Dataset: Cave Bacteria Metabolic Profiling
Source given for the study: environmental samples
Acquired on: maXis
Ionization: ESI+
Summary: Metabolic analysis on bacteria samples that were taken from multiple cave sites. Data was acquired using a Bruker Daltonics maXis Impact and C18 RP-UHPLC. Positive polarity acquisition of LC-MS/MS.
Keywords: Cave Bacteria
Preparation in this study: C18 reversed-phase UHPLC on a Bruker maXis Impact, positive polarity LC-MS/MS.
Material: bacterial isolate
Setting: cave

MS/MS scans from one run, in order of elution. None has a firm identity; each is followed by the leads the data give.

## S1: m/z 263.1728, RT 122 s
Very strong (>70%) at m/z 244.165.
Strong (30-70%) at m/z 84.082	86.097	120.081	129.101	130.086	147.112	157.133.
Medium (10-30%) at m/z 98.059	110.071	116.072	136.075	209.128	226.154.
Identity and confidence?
By mass alone: 116.072 C5H10NO2+, 86.097 C5H12N+, 84.082 C5H10N+. Possible markers: 86.097 (leucine or isoleucine immonium), 84.082 (lysine or pipecolate immonium).

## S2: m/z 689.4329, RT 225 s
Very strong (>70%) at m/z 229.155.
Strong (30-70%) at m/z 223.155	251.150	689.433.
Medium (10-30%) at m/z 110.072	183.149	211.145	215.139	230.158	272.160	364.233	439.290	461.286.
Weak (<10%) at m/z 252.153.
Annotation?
[M+H]+ of C34H56N8O7; a weak lead is CC(C)CC(N)C(=O)NC(Cc1cnc[nH]1)C(=O)NC(CC(C)C)C(=O)N1CCCC1C(=O)NC(CC(C)C)C(=O)N1CCCC1C(=O)O or something close to it. Estimated probability 0.51.
Peak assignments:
  689.433: C34H57N8O7+ precursor
  229.155: C11H21N2O3+
  215.139: C10H19N2O3+
  211.145: C11H19N2O2+
  183.149: C10H19N2O+
  110.072: C5H8N3+

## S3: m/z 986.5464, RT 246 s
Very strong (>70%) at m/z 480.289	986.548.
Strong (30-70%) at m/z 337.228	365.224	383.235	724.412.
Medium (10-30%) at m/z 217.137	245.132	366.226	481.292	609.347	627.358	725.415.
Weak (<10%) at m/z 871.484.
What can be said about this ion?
Likely formula C51H71N9O11 ([M+H]+, ion C51H72N9O11+). A better scan would help confirm this. Estimated probability 0.80.
Possible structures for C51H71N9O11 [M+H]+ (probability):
  CCC(C)C(NC(=O)C1CCCN1C(=O)CNC(=O)C1CCCN1C(=O)C(Cc1ccccc1)NC(=O)C1CCCN1C(=O)C(Cc1ccc(O)cc1)NC(=O)C(N)C(C)C)C(=O)N1CCCC1C(=O)O (0.38)
  other (0.62)

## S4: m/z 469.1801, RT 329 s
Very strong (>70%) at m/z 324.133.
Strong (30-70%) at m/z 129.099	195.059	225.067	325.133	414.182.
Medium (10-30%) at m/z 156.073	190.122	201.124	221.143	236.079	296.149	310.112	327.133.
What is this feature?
No annotation.

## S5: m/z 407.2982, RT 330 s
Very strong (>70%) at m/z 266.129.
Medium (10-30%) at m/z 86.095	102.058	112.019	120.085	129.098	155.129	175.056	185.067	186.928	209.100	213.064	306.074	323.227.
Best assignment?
By mass alone: 86.095 C5H12N+.

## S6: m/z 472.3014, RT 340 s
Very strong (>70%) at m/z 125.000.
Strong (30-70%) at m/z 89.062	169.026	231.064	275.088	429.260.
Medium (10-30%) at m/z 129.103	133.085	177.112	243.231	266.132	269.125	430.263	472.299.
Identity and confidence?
By mass alone: 89.062 C4H9O2+. Possible markers: 89.062 (polyethylene glycol unit).

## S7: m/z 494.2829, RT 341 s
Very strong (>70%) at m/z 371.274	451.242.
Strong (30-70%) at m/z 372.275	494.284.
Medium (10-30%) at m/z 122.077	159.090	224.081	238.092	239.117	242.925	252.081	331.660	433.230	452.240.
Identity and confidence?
Mass differences fit C3H6 to 452.240.

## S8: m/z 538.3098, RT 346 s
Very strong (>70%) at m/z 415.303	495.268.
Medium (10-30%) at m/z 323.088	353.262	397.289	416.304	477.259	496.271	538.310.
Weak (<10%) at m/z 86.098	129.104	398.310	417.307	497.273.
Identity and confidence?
Mass differences fit C2H8NO4P to 397.289. By mass alone: 86.098 C5H12N+.
